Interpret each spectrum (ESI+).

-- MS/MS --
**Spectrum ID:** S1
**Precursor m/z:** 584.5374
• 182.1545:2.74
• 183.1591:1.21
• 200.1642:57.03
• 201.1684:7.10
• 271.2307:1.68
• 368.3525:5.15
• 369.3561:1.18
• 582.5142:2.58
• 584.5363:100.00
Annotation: Ranked ion formulas (unconfirmed): C39H70NO2+ (60% of fragment height). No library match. Eluted at 502 s.

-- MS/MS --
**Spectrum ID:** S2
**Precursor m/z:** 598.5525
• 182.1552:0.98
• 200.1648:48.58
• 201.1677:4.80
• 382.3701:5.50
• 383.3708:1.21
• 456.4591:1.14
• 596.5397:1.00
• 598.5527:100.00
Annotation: Ranked ion formulas (unconfirmed): C35H72N3O4+ (48% of fragment height). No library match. Eluted at 519 s.

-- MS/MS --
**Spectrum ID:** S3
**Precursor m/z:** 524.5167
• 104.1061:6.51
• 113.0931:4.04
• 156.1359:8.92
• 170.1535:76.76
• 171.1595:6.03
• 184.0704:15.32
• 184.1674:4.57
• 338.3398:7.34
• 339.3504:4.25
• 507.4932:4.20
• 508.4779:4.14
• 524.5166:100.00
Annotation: C32H66N3O2+; most likely C32H65N3O2 as [M+H]+. No structure assigned. A better scan would help confirm this. Eluted at 520 s.
Assigned peaks: m/z 524.5166 precursor | m/z 338.3398 C22H44NO+ | m/z 170.1535 C10H20NO+ | m/z 104.1061 C5H14NO+

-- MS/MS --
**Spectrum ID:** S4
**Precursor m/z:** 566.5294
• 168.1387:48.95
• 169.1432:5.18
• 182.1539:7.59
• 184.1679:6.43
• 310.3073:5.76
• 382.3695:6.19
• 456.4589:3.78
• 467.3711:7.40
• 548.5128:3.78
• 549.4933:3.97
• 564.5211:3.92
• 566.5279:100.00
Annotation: Fragments with one fitting formula: 168.1387 C10H18NO+. Ranked ion formulas (unconfirmed): C39H68NO+ (32% of fragment height). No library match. Eluted at 520 s.

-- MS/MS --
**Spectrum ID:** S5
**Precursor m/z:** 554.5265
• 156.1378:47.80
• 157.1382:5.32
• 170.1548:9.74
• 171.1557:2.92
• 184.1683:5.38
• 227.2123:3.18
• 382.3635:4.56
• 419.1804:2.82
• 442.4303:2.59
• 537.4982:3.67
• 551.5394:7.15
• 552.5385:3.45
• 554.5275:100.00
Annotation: Ranked ion formulas (unconfirmed): C33H68N3O3+ (35% of fragment height). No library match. Eluted at 521 s.

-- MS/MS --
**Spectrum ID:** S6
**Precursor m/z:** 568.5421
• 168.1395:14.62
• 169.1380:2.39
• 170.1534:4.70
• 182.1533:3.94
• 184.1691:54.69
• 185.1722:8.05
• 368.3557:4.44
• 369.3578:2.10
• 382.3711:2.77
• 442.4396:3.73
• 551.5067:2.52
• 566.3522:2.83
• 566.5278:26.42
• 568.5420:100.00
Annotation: Ranked ion formulas (unconfirmed): C34H70N3O3+ (52% of fragment height). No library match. Eluted at 523 s.

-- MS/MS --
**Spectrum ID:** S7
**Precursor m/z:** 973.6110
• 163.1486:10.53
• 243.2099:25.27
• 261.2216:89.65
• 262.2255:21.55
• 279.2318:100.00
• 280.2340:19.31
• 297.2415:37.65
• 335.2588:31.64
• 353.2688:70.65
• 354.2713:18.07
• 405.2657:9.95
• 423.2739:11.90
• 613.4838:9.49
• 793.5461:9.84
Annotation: Fragments with one fitting formula: 163.1486 C12H19+. Formula: undetermined. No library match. Eluted at 523 s.

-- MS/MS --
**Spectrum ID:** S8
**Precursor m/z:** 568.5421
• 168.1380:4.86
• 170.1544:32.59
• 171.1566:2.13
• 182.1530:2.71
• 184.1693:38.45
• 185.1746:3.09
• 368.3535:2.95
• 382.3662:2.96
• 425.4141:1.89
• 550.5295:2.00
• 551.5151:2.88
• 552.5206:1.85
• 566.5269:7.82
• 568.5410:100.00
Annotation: Ranked ion formulas (unconfirmed): C34H70N3O3+ (81% of fragment height). Top candidate: [M+H]+ of C34H69N3O3. If C34H70N3O3+: peaks explained: 551.5151 C34H67N2O3+, 550.5295 C34H68N3O2+, 425.4141 C31H53+, 382.3662 C24H48NO2+, 368.3535 C23H46NO2+, 184.1693 C11H22NO+, 182.1530 C11H20NO+, 170.1544 C10H20NO+, 168.1380 C10H18NO+. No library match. Eluted at 524 s.

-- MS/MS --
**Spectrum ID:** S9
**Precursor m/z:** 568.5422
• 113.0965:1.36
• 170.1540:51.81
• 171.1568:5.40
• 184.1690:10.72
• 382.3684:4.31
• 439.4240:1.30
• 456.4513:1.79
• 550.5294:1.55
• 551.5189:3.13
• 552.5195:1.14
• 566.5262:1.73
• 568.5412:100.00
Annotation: Ranked ion formulas (unconfirmed): C34H70N3O3+ (81% of fragment height). Top candidate: [M+H]+ of C34H69N3O3. If C34H70N3O3+: fragment formulas: 382.3684 C24H48NO2+, 184.1690 C11H22NO+, 170.1540 C10H20NO+. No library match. Eluted at 526 s.

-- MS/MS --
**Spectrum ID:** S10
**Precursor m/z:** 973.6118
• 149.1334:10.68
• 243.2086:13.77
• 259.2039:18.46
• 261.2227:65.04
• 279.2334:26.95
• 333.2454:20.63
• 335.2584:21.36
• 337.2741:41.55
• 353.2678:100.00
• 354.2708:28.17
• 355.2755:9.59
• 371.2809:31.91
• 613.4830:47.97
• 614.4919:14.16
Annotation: Formula: undetermined. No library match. Eluted at 527 s.

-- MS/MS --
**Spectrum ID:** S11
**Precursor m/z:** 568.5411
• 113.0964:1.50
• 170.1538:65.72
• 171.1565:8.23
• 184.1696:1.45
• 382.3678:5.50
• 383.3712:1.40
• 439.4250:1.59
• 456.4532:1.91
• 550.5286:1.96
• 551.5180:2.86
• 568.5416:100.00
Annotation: Ranked ion formulas (unconfirmed): C34H70N3O3+ (74% of fragment height). Top candidate: [M+H]+ of C34H69N3O3. If C34H70N3O3+: peaks explained: 382.3678 C24H48NO2+, 170.1538 C10H20NO+. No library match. Eluted at 529 s.

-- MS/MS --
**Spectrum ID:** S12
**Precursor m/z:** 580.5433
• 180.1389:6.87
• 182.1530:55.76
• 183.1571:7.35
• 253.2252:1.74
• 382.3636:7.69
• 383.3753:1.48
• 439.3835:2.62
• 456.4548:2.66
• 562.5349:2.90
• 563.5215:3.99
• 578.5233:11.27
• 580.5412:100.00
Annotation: Ranked ion formulas (unconfirmed): C40H70NO+ (47% of fragment height). Top candidate: [M+H]+ of C40H69NO. If C40H70NO+: fragment formulas: 562.5349 C40H68N+, 456.4548 C32H58N+, 182.1530 C11H20NO+, 180.1389 C11H18NO+. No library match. Eluted at 532 s.

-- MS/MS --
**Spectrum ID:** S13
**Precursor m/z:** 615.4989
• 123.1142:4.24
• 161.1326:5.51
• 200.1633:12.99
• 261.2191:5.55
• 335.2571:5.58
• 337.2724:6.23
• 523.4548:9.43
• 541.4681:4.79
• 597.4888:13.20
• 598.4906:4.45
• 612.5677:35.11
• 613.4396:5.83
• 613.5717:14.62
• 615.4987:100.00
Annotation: The ion is C39H67O5+. A better scan would help confirm this. Eluted at 543 s.

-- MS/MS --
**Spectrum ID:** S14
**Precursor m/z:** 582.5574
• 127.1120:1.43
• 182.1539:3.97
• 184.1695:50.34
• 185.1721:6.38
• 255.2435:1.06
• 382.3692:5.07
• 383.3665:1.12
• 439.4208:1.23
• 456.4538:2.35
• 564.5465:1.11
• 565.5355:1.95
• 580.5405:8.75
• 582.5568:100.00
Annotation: Ranked ion formulas (unconfirmed): C35H72N3O3+ (74% of fragment height). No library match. Eluted at 543 s.

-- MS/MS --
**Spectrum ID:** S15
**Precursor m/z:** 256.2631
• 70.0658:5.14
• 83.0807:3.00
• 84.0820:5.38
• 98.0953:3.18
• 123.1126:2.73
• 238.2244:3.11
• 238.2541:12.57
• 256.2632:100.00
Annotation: The ion is C16H34NO+. A better scan would help confirm this. Eluted at 549 s.

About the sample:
Source given for the study: food metagenome
Acquired on: maXis
Run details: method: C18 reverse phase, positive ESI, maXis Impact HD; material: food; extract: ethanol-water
Data set: GFOP - Food - Plate1-26;28
MassIVE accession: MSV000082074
